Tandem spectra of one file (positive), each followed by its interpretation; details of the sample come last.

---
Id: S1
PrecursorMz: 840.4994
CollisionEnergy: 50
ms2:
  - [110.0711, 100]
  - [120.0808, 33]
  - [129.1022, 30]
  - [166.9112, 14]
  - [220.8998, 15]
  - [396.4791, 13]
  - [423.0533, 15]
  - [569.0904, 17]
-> Small ions: 129.1022 C6H13N2O+, 120.0808 C8H10N+, 110.0711 C5H8N3+. Often a marker: 120.0808 (phenylalanine immonium), 110.0711 (histidine immonium); isomers are possible. The spectrum may be mixed. Observed at 760 s.

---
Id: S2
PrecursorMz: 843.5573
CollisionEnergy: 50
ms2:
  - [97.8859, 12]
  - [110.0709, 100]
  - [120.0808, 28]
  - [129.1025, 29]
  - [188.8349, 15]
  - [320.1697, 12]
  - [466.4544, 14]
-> Small ions: 129.1025 C6H13N2O+, 120.0808 C8H10N+, 110.0709 C5H8N3+. Often a marker: 120.0808 (phenylalanine immonium), 110.0709 (histidine immonium); isomers are possible. The spectrum may be mixed. Observed at 760 s.

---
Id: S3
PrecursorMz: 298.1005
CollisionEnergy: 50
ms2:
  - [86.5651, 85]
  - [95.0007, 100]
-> Tentatively gamma-Glutamylglutamine, NC(=O)CCC(NC(=O)CCC(N)C(=O)O)C(=O)O (C10H17N3O6, [M+Na]+). Likely class: Carboxylic acids and derivatives. Another ion of the same compound would help confirm this. Estimated probability 0.68. Observed at 761 s.
Fragment ions: 95.0007 C4HNO2+•

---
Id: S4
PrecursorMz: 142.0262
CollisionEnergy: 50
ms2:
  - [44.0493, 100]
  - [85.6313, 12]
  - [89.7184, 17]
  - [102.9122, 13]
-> Composition C2H9NO4P+; not identified further. This scan alone may not settle the call. Estimated probability 0.97. Observed at 761 s.
Structure candidates for C2H8NO4P [M+H]+, most likely first: Ethanolamine phosphate, NCCOP(=O)(O)O: 0.29; not listed: 0.71
Fragment ions: 44.0493 C2H6N+ (loss of H3PO4)

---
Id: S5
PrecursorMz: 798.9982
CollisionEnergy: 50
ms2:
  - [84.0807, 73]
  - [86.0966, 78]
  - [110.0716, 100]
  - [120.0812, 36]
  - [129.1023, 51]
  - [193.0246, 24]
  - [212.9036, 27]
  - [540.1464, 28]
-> Small ions: 129.1023 C6H13N2O+, 110.0716 C5H8N3+, 86.0966 C5H12N+, 84.0807 C5H10N+. Often a marker: 110.0716 (histidine immonium), 86.0966 (leucine or isoleucine immonium), 84.0807 (lysine or pipecolate immonium); isomers are possible. The spectrum may be mixed. Observed at 763 s.

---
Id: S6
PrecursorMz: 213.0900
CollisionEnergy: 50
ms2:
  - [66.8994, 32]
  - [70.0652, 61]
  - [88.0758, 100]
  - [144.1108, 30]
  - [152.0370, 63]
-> Ion formula probably C6H17N2O4S+. Estimated probability 0.64. Observed at 764 s.
Fragment ions: 152.0370 C4H10NO3S+ (loss of C2H7NO); 88.0758 C4H10NO+ (loss of C2H7NO3S); 70.0652 C4H8N+ (loss of C2H9NO4S)

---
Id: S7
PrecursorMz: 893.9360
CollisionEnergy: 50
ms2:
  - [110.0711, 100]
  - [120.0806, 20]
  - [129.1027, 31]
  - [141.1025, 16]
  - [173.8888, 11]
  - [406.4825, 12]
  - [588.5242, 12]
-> Small ions: 141.1025 C7H13N2O+, 120.0806 C8H10N+, 110.0711 C5H8N3+. Often a marker: 120.0806 (phenylalanine immonium), 110.0711 (histidine immonium); isomers are possible. The spectrum may be mixed. Observed at 765 s.

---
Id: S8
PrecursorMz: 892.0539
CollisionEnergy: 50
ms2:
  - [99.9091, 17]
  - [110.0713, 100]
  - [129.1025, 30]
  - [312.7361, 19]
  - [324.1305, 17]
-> Small ions: 129.1025 C6H13N2O+, 110.0713 C5H8N3+. Often a marker: 110.0713 (histidine immonium); isomers are possible. The spectrum may be mixed. Observed at 771 s.

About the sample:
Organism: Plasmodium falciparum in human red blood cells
Mass spectrometer: Thermo Orbitrap Exploris 240
Dose: 41 µM
Strain: PfD7-GFP
Health: infected
Time: 12 h
Material: red blood cells
Run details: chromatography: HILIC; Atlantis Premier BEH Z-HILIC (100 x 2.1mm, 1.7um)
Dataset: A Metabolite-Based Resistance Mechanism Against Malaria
